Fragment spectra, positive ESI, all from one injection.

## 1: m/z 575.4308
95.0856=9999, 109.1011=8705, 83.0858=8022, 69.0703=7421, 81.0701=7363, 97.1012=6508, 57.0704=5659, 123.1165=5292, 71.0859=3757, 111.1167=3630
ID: Ion formula probably C32H63O6S+. Another ion of the same compound would help confirm this. Observed at 21.3 min.
Peak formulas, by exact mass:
- 57.0704 C4H9+
- 69.0703 C5H9+
- 71.0859 C5H11+
- 81.0701 C6H9+
- 83.0858 C6H11+
- 95.0856 C7H11+
- 97.1012 C7H13+
- 109.1011 C8H13+
- 111.1167 C8H15+

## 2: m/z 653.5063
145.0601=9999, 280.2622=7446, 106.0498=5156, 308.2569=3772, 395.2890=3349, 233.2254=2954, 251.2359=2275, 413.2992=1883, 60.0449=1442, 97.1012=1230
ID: [M+H]+ of C37H68N2O7; a weak lead is CCCCCC=CCCCCCCCC(=O)OC(CCCCCCCC)CCCCCCCC(=O)NCC(=O)NC(CO)C(=O)O or something close to it. Class: Carboxylic acids and derivatives. Observed at 21.3 min.
Chance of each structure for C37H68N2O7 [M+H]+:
- CC(C)CCCCCCCC=CCCC(=O)OC(CCCCCCCCCCCC(C)C)CC(=O)NCC(=O)NC(CO)C(=O)O 30%
- CCCCCC=CCCCCCCCC(=O)OC(CCCCCCCC)CCCCCCCC(=O)NCC(=O)NC(CO)C(=O)O 8%
- other 62%
Peak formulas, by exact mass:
- 60.0449 C2H6NO+
- 97.1012 C7H13+
- 106.0498 C3H8NO3+
- 145.0601 C5H9N2O3+
- 233.2254 C17H29+
- 251.2359 C17H31O+
- 280.2622 C18H34NO+
- 395.2890 C22H39N2O4+
- 413.2992 C22H41N2O5+

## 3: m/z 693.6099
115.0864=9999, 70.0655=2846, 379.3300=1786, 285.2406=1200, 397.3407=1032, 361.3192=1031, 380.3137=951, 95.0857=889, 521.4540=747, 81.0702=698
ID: C42H81N2O5+; most likely C42H80N2O5 as [M+H]+. No structure assigned. Class: Carboxylic acids and derivatives. Observed at 21.3 min.
Chance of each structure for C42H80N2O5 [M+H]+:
- CCCCCCCCCCCCCCCC(CC(=O)NC(CCCN)C(=O)O)OC(=O)CCCCCCCCCC1CC1CCCCCC 24%
- CCCCCCCCCC=CCCCCCCCC(=O)OC(CCCCCCCCC)CCCCCCCC(=O)NC(CCCN)C(=O)O 3%
- CCCCCCCCC=CCCCCCCCCC(=O)OC(CCCCCCCCCCCCCCC)CC(=O)NC(CCCN)C(=O)O (in silico) 3%
- other 70%
Peak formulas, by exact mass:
- 70.0655 C4H8N+
- 81.0702 C6H9+
- 95.0857 C7H11+
- 115.0864 C5H11N2O+
- 397.3407 C23H45N2O3+

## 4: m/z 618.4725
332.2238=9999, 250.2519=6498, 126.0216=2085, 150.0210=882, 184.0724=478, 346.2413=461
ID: The ion is C34H68NO6S+. Observed at 21.4 min.

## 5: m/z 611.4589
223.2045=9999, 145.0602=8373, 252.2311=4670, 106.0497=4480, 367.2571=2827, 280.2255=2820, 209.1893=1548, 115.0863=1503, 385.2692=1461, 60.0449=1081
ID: [M+H]+ of C34H62N2O7; a weak lead is CCCCC=CCCCCCCCC(=O)OC(CCCCCCC)CCCCCCC(=O)NCC(=O)NC(CO)C(=O)O or something close to it. Class: Carboxylic acids and derivatives. Observed at 21.4 min.
Chance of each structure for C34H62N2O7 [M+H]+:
- CCCCC=CCCCCCCCC(=O)OC(CCCCCCC)CCCCCCC(=O)NCC(=O)NC(CO)C(=O)O 35%
- other 65%
Peak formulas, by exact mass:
- 60.0449 C2H6NO+
- 106.0497 C3H8NO3+
- 115.0863 C5H11N2O+
- 145.0602 C5H9N2O3+
- 209.1893 C14H25O+
- 223.2045 C15H27O+
- 252.2311 C16H30NO+
- 385.2692 C20H37N2O5+

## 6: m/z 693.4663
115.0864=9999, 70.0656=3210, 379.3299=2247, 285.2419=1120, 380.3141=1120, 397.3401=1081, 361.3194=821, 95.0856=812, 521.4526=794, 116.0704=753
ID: Small ions: 116.0704 C5H10NO2+, 115.0864 C5H11N2O+, 95.0856 C7H11+, 70.0656 C4H8N+. Commonly read as 70.0656 (proline immonium), though other structures fit. Observed at 21.4 min.

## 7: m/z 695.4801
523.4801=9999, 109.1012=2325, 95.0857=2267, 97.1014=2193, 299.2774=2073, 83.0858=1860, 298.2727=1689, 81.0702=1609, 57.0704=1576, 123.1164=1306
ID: Small ions: 109.1012 C8H13+, 97.1014 C7H13+, 95.0857 C7H11+, 83.0858 C6H11+, 81.0702 C6H9+, 57.0704 C4H9+. Observed at 21.4 min.

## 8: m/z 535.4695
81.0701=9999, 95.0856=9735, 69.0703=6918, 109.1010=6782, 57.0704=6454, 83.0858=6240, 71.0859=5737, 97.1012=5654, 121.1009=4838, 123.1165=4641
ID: C34H63O4+; most likely C34H64O5 as [M+H-H2O]+. No structure assigned. Class: Glycerolipids. Observed at 21.4 min.
Peak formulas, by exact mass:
- 57.0704 C4H9+
- 69.0703 C5H9+
- 71.0859 C5H11+
- 81.0701 C6H9+
- 83.0858 C6H11+
- 95.0856 C7H11+
- 97.1012 C7H13+
- 109.1010 C8H13+
- 121.1009 C9H13+

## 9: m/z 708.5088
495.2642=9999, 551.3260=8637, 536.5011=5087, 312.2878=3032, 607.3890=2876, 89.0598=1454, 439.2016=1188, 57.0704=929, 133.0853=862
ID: Small ions: 133.0853 C6H13O3+, 89.0598 C4H9O2+. Observed at 21.4 min.

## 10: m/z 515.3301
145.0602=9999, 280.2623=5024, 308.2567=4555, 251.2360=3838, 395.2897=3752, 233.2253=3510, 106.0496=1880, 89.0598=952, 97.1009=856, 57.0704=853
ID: C26H47N2O8+; most likely C26H46N2O8 as [M+H]+. No structure assigned. Observed at 21.5 min.
Peak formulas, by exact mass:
- 57.0704 C4H9+
- 89.0598 C4H9O2+
- 97.1009 C7H13+
- 106.0496 C3H8NO3+
- 145.0602 C5H9N2O3+
- 233.2253 C17H29+
- 251.2360 C17H31O+
- 280.2623 C18H34NO+
- 395.2897 C22H39N2O4+ (C4H8O4 lost)

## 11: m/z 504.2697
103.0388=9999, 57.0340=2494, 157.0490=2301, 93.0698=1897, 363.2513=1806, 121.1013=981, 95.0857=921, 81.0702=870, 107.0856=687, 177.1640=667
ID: Ion formula probably C24H43NO8P+. Class: Glycerophospholipids. Observed at 21.5 min.
Peak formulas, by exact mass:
- 57.0340 C3H5O+
- 81.0702 C6H9+
- 93.0698 C7H9+
- 95.0857 C7H11+
- 103.0388 C4H7O3+
- 107.0856 C8H11+
- 121.1013 C9H13+
- 157.0490 C7H9O4+
- 177.1640 C13H21+
- 363.2513 C22H35O4+ (C2H8NO4P lost)

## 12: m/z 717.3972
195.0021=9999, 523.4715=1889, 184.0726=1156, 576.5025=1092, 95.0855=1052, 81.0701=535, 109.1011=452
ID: Small ions: 95.0855 C7H11+, 81.0701 C6H9+. Observed at 21.5 min.

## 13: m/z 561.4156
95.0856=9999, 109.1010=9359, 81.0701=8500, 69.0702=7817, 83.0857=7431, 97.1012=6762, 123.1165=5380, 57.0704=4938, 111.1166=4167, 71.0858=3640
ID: Ion formula probably C31H61O6S+. Another ion of the same compound would help confirm this. Observed at 21.5 min.
Peak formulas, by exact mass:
- 57.0704 C4H9+
- 69.0702 C5H9+
- 71.0858 C5H11+
- 81.0701 C6H9+
- 83.0857 C6H11+
- 95.0856 C7H11+
- 97.1012 C7H13+
- 109.1010 C8H13+
- 111.1166 C8H15+

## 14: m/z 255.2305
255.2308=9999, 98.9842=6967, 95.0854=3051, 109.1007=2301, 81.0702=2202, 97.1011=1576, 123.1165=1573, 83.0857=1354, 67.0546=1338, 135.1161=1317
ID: The ion is C16H31O2+. Observed at 21.5 min.
Peak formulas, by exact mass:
- 67.0546 C5H7+ (C11H24O2 lost)
- 81.0702 C6H9+ (C10H22O2 lost)
- 83.0857 C6H11+ (C10H20O2 lost)
- 95.0854 C7H11+ (C9H20O2 lost)
- 97.1011 C7H13+ (C9H18O2 lost)
- 109.1007 C8H13+ (C8H18O2 lost)
- 135.1161 C10H15+ (C6H16O2 lost)
- 255.2308 C16H31O2+ (precursor)

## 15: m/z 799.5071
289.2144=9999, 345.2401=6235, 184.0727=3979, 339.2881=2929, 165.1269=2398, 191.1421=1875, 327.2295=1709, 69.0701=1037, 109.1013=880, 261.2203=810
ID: Small ions: 165.1269 C11H17O+, 109.1013 C8H13+, 69.0701 C5H9+. Observed at 21.5 min.

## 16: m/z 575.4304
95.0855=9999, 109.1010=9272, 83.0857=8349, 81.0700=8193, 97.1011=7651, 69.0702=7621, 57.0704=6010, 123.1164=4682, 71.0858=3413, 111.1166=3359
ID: Ion formula probably C32H63O6S+. Another ion of the same compound would help confirm this. Observed at 21.5 min.
Peak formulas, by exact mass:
- 57.0704 C4H9+
- 69.0702 C5H9+
- 71.0858 C5H11+
- 81.0700 C6H9+
- 83.0857 C6H11+
- 95.0855 C7H11+
- 97.1011 C7H13+
- 109.1010 C8H13+
- 111.1166 C8H15+

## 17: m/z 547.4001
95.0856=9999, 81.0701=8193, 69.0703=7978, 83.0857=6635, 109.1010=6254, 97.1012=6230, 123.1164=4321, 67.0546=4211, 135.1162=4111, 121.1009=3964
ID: Small ions: 135.1162 C10H15+, 121.1009 C9H13+, 109.1010 C8H13+, 97.1012 C7H13+, 95.0856 C7H11+, 83.0857 C6H11+, 81.0701 C6H9+, 69.0703 C5H9+, 67.0546 C5H7+. Candidate ion formulas, none certain: C30H59O6S+ 0.48. Observed at 21.5 min.

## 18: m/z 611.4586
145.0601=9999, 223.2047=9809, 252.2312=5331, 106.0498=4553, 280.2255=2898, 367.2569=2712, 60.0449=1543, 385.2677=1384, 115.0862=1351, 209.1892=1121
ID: [M+H]+ of C34H62N2O7; a weak lead is CCCCC=CCCCCCCCC(=O)OC(CCCCCCC)CCCCCCC(=O)NCC(=O)NC(CO)C(=O)O or something close to it. Class: Carboxylic acids and derivatives. Observed at 21.5 min.
Chance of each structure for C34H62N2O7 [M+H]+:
- CCCCC=CCCCCCCCC(=O)OC(CCCCCCC)CCCCCCC(=O)NCC(=O)NC(CO)C(=O)O 35%
- other 65%
Peak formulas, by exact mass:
- 60.0449 C2H6NO+
- 106.0498 C3H8NO3+
- 115.0862 C5H11N2O+
- 145.0601 C5H9N2O3+
- 209.1892 C14H25O+
- 223.2047 C15H27O+
- 252.2312 C16H30NO+

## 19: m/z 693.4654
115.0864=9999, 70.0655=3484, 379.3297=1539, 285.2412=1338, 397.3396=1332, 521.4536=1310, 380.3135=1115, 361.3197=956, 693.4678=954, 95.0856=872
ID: Ion formula probably C36H66N2NaO9+. Another ion of the same compound would help confirm this. Observed at 21.6 min.
Peak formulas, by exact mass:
- 70.0655 C4H8N+
- 95.0856 C7H11+
- 115.0864 C5H11N2O+
- 285.2412 C17H33O3+
- 379.3297 C21H44N2NaO2+
- 380.3135 C21H43NNaO3+
- 397.3396 C21H46N2NaO3+
- 693.4678 C36H66N2NaO9+ (precursor)

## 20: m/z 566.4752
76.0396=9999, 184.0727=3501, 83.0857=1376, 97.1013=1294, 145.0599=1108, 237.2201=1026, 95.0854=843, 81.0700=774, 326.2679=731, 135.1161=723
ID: Small ions: 97.1013 C7H13+, 95.0854 C7H11+, 83.0857 C6H11+, 81.0700 C6H9+, 76.0396 C2H6NO2+. Observed at 21.6 min.

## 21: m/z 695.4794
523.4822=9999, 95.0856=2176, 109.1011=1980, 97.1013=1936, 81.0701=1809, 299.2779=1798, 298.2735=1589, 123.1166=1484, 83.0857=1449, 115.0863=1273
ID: Small ions: 115.0863 C5H11N2O+, 109.1011 C8H13+, 97.1013 C7H13+, 95.0856 C7H11+, 83.0857 C6H11+, 81.0701 C6H9+. Candidate ion formulas, none certain: C38H67N2O9+ 0.17. Observed at 21.6 min.

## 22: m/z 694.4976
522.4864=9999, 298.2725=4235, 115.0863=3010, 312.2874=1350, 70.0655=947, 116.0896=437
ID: Ion formula probably C36H73NO9P+. Another ion of the same compound would help confirm this. Observed at 21.6 min.
Peak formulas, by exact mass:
- 70.0655 C4H8N+
- 522.4864 C33H64NO3+ (C3H9O6P lost)

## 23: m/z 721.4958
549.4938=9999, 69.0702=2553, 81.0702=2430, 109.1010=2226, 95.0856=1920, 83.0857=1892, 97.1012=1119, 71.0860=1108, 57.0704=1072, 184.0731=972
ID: The ion is C38H74O10P+. Class: Glycerophospholipids. Observed at 21.6 min.
Peak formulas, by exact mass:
- 57.0704 C4H9+
- 69.0702 C5H9+
- 71.0860 C5H11+
- 81.0702 C6H9+
- 83.0857 C6H11+
- 95.0856 C7H11+
- 97.1012 C7H13+
- 109.1010 C8H13+

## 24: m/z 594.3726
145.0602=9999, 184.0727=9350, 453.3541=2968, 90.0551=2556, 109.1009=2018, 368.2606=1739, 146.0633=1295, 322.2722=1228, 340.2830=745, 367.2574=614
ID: Ion formula probably C29H57NO9P+. Observed at 21.6 min.

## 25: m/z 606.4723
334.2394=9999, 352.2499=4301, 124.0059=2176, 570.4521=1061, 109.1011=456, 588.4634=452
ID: C33H68NO6S+; most likely C33H67NO6S as [M+H]+. No structure assigned. Observed at 21.6 min.

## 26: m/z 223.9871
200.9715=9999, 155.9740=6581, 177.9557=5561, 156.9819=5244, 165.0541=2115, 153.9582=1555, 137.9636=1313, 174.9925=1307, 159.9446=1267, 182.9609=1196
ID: Likely inorganic or metal-containing ion. Observed at 21.7 min.

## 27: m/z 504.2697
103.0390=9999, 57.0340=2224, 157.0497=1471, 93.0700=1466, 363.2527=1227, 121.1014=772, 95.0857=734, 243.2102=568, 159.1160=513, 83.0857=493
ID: Ion formula probably C24H43NO8P+. Class: Glycerophospholipids. Observed at 21.7 min.
Peak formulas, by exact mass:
- 57.0340 C3H5O+
- 83.0857 C6H11+
- 93.0700 C7H9+
- 95.0857 C7H11+
- 103.0390 C4H7O3+
- 121.1014 C9H13+
- 157.0497 C7H9O4+
- 159.1160 C12H15+
- 243.2102 C18H27+
- 363.2527 C22H35O4+ (C2H8NO4P lost)

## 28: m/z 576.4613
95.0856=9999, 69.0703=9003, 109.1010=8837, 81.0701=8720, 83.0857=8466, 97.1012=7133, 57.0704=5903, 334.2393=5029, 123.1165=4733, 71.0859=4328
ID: C32H66NO5S+; most likely C32H65NO5S as [M+H]+. No structure assigned. Class: Fatty Acyls. A better scan would help confirm this. Observed at 21.7 min.
Peak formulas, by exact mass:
- 57.0704 C4H9+
- 69.0703 C5H9+
- 71.0859 C5H11+
- 81.0701 C6H9+
- 83.0857 C6H11+
- 95.0856 C7H11+
- 97.1012 C7H13+
- 109.1010 C8H13+

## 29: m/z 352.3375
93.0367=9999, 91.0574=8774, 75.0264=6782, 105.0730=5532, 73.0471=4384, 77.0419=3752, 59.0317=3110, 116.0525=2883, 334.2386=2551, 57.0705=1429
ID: No annotation. Observed at 21.7 min.

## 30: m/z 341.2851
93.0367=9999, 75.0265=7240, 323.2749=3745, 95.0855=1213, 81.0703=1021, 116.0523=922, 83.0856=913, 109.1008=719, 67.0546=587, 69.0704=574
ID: Mass differences fit H2O to 323.2749. Small ions: 109.1008 C8H13+, 95.0855 C7H11+, 83.0856 C6H11+, 81.0703 C6H9+, 69.0704 C5H9+, 67.0546 C5H7+. Observed at 21.7 min.

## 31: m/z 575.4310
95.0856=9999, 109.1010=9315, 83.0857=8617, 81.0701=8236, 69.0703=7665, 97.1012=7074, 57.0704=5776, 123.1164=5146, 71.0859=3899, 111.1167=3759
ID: Ion formula probably C32H63O6S+. Another ion of the same compound would help confirm this. Observed at 21.7 min.
Peak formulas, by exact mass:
- 57.0704 C4H9+
- 69.0703 C5H9+
- 71.0859 C5H11+
- 81.0701 C6H9+
- 83.0857 C6H11+
- 95.0856 C7H11+
- 97.1012 C7H13+
- 109.1010 C8H13+
- 111.1167 C8H15+

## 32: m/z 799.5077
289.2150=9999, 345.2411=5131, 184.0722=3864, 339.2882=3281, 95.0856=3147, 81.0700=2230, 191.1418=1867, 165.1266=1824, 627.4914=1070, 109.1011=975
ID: Small ions: 109.1011 C8H13+, 95.0856 C7H11+, 81.0700 C6H9+. Observed at 21.7 min.

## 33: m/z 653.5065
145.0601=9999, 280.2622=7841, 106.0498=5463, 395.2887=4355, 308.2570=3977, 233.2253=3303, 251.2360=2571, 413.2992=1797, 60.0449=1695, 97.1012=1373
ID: [M+H]+ of C37H68N2O7; a weak lead is CCCCCC=CCCCCCCCC(=O)OC(CCCCCCCC)CCCCCCCC(=O)NCC(=O)NC(CO)C(=O)O or something close to it. Class: Carboxylic acids and derivatives. Observed at 21.7 min.
Chance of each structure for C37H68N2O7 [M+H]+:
- CC(C)CCCCCCCC=CCCC(=O)OC(CCCCCCCCCCCC(C)C)CC(=O)NCC(=O)NC(CO)C(=O)O 30%
- CCCCCC=CCCCCCCCC(=O)OC(CCCCCCCC)CCCCCCCC(=O)NCC(=O)NC(CO)C(=O)O 8%
- other 62%
Peak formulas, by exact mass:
- 60.0449 C2H6NO+
- 97.1012 C7H13+
- 106.0498 C3H8NO3+
- 145.0601 C5H9N2O3+
- 233.2253 C17H29+
- 251.2360 C17H31O+
- 280.2622 C18H34NO+
- 395.2887 C22H39N2O4+
- 413.2992 C22H41N2O5+

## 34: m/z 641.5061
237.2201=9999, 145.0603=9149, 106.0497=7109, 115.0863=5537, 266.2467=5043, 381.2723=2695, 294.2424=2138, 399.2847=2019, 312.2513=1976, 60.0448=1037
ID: C36H69N2O7+; most likely C36H68N2O7 as [M+H]+. No structure assigned. Observed at 21.7 min.
Chance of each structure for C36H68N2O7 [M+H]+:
- CC(C)CCCCCCCCCCCC(=O)OC(CCCCCCCCCCC(C)C)CC(=O)NCC(=O)NC(CO)C(=O)O 10%
- Topostin D (D640), CCCCCCCCCCCCCC(CC(=O)NCC(=O)NC(CO)C(=O)O)OC(=O)CCCCCCCCCCCC(C)C 8%
- other 82%
Peak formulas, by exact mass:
- 60.0448 C2H6NO+
- 106.0497 C3H8NO3+
- 115.0863 C5H11N2O+
- 145.0603 C5H9N2O3+
- 237.2201 C16H29O+
- 266.2467 C17H32NO+
- 294.2424 C18H32NO2+
- 399.2847 C21H39N2O5+

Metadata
Sample origin: Maribacter aestuarii
MS platform: Q Exactive Plus
Preparation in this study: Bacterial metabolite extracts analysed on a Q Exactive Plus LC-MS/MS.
This injection: setting: Wadden Sea isolate; material: bacterial metabolite extract
Project: microbeMASST submission MPI Bremen
Repository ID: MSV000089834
